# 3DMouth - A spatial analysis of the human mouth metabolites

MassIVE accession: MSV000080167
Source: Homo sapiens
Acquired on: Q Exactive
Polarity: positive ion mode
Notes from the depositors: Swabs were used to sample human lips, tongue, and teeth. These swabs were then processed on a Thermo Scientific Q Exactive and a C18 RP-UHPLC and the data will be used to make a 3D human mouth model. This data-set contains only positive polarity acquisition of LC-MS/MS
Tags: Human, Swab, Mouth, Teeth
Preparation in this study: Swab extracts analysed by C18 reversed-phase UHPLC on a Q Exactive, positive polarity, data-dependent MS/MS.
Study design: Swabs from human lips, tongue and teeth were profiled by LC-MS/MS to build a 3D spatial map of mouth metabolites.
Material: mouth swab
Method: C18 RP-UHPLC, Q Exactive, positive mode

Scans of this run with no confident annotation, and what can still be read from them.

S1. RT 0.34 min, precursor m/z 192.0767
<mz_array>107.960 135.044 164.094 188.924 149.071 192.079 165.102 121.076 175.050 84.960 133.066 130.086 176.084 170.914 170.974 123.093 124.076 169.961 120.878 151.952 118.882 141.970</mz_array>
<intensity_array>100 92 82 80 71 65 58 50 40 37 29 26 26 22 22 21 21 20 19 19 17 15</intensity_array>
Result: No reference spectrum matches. Formula: undetermined. Losses from the precursor: NH3 to 175.050, HNCO to 149.071. Small ions: 123.093 C7H11N2+.

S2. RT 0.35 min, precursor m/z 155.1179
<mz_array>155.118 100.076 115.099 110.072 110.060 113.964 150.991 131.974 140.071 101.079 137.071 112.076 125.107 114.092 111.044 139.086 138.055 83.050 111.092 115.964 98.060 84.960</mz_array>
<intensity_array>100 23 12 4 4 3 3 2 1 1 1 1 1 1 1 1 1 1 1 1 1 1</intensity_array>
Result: Ion C8H15N2O+, likely [M+H]+ of C8H14N2O; structure open. (p = 0.85).
Fragment ions: 83.050 C5H7O+ loss of C3H8N2 | 98.060 C5H8NO+ loss of C3H7N | 100.076 C5H10NO+ loss of C3H5N | 110.060 C6H8NO+ loss of C2H7N | 111.092 C6H11N2+ loss of C2H4O | 112.076 C6H10NO+ loss of C2H5N | 114.092 C6H12NO+ loss of C2H3N | 125.107 C7H13N2+ loss of CH2O | 139.086 C7H11N2O+ loss of CH4 | 155.118 precursor

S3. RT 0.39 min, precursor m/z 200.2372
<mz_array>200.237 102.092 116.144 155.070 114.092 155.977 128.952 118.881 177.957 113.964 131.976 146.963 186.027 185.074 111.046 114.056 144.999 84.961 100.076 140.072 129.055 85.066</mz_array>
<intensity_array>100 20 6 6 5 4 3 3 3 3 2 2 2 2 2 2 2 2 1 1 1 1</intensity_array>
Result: Ion formula probably C13H30N+. A better scan would help confirm this.

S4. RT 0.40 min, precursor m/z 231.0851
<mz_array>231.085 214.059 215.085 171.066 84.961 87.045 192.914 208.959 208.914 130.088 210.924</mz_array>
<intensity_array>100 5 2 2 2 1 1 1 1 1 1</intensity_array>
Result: Ion formula probably C9H12N4NaO2+. This ion alone may not settle the call.

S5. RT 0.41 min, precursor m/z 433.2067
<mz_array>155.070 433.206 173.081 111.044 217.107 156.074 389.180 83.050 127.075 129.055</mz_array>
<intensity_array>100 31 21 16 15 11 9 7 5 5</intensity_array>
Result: [M+H]+ of C20H32O10; best candidate, uncertain: 1,4,7,14,17,20-hexaoxacyclohexacosane-8,13,21,26-tetrone, O=C1CCCCC(=O)OCCOCCOC(=O)CCCCC(=O)OCCOCCO1. Class: Carboxylic acids and derivatives. (p = 0.67).
Fragment ions: 83.050 C5H7O+ | 111.044 C6H7O2+ | 127.075 C7H11O2+ | 129.055 C6H9O3+ | 173.081 C8H13O4+ | 217.107 C10H17O5+ | 389.180 C18H29O9+ loss of C2H4O | 433.206 precursor
Possible structures for C20H32O10 [M+H]+ (probability): 1,4,7,14,17,20-hexaoxacyclohexacosane-8,13,21,26-tetrone, O=C1CCCCC(=O)OCCOCCOC(=O)CCCCC(=O)OCCOCCO1 (0.67) | not listed (0.33)

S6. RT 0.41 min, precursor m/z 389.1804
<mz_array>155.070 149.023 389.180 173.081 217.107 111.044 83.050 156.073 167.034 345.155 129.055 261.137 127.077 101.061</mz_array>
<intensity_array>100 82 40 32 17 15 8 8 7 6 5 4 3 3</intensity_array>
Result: [M+H]+ of C18H28O9; best candidate, uncertain: 1,4,7,14,17-pentaoxacyclotricosane-8,13,18,23-tetrone, O=C1CCCCC(=O)OCCOC(=O)CCCCC(=O)OCCOCCO1. (p = 0.65).
Fragment ions: 83.050 C5H7O+ | 111.044 C6H7O2+ | 129.055 C6H9O3+ | 149.023 C8H5O3+ | 167.034 C8H7O4+ | 173.081 C8H13O4+ | 217.107 C10H17O5+ | 345.155 C16H25O8+ loss of C2H4O | 389.180 precursor
Possible structures for C18H28O9 [M+H]+ (probability): 1,4,7,14,17-pentaoxacyclotricosane-8,13,18,23-tetrone, O=C1CCCCC(=O)OCCOC(=O)CCCCC(=O)OCCOCCO1 (0.65) | not listed (0.35)

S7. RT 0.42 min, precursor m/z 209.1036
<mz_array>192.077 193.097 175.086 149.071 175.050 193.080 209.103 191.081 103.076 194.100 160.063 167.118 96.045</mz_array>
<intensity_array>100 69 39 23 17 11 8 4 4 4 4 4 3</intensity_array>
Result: Ion C9H13N4O2+, likely [M+H]+ of C9H12N4O2; structure open. Some main peaks are unassigned, so the spectrum may be mixed.

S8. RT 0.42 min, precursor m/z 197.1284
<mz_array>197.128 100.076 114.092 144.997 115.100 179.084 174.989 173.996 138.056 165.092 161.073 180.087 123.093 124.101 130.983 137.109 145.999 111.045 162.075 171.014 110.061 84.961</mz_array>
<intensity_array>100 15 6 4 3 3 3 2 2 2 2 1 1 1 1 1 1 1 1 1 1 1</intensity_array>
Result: Ion formula probably C10H17N2O2+. (p = 0.75).
Fragment ions: 100.076 C5H10NO+ loss of C5H7NO | 110.061 C6H8NO+ loss of C4H9NO | 111.045 C6H7O2+ loss of C4H10N2 | 114.092 C6H12NO+ loss of C4H5NO | 123.093 C7H11N2+ loss of C3H6O2 | 137.109 C8H13N2+ loss of C2H4O2 | 138.056 C7H8NO2+ loss of C3H9N | 197.128 precursor

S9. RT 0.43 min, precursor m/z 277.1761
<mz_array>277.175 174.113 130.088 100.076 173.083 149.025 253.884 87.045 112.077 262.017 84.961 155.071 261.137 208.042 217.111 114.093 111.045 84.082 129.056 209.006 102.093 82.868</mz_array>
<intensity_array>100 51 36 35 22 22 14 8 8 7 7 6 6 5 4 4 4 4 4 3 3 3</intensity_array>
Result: Ion C12H25N2O5+, likely [M+H]+ of C12H24N2O5; structure open. Class: Oxazinanes. A better scan would help confirm this. (p = 0.86).
Fragment ions: 84.082 C5H10N+ | 87.045 C4H7O2+ | 100.076 C5H10NO+ | 102.093 C5H12NO+ | 111.045 C6H7O2+ | 112.077 C6H10NO+ | 114.093 C6H12NO+ | 129.056 C6H9O3+ | 130.088 C6H12NO2+ | 149.025 C8H5O3+ | 174.113 C8H16NO3+ | 277.175 precursor
Possible structures for C12H24N2O5 [M+H]+ (probability): [O-][N+]1(CCOCC[N+]2([O-])CCOCC2)CCOCC1 (in silico) (0.13) | 4-[2-(2-morpholin-4-yloxyethoxy)ethoxy]morpholine, C(CON1CCOCC1)OCCON1CCOCC1 (0.03) | not listed (0.84)

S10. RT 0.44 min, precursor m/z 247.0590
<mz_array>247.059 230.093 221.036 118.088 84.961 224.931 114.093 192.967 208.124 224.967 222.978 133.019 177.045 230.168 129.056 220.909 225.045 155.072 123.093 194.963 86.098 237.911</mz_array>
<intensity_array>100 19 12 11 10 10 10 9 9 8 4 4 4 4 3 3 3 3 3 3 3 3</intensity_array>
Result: Ion formula probably C9H12KN4O2+. This ion alone may not settle the call.

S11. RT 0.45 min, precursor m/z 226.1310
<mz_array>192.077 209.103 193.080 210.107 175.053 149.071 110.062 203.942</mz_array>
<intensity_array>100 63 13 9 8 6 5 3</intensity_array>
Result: Ion formula probably C9H16N5O2+. Some main peaks are unassigned, so the spectrum may be mixed.

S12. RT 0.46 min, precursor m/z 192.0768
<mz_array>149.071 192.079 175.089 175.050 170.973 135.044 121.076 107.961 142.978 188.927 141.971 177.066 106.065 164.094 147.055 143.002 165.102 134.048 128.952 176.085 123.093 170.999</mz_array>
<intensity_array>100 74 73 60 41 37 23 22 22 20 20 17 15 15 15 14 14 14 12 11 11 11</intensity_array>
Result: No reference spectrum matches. Formula: undetermined. Losses from the precursor: NH3 to 175.050, HNCO to 149.071, CH3NO to 147.055. Small ions: 123.093 C7H11N2+, 106.065 C7H8N+.

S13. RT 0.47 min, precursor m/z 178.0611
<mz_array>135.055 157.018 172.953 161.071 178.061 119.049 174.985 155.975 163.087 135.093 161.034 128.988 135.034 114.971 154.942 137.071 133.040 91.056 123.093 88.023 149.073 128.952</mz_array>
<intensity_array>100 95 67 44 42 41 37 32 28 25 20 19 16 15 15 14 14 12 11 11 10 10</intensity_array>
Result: Ion C8H8N3O2+, likely [M+H]+ of C8H7N3O2; structure open. Some main peaks are unassigned, so the spectrum may be mixed.

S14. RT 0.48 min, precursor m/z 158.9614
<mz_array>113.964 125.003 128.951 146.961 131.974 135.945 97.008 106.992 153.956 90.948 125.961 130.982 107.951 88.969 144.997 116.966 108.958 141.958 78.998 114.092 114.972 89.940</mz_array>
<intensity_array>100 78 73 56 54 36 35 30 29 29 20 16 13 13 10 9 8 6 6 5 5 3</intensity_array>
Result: Likely inorganic or metal-containing ion. (p = 0.80)

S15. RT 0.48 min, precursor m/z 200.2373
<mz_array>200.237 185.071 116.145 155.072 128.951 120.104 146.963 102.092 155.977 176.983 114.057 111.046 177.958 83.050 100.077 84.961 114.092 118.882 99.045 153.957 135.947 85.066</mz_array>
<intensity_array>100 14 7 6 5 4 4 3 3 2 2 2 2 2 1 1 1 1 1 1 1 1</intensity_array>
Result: Ion formula probably C13H30N+.
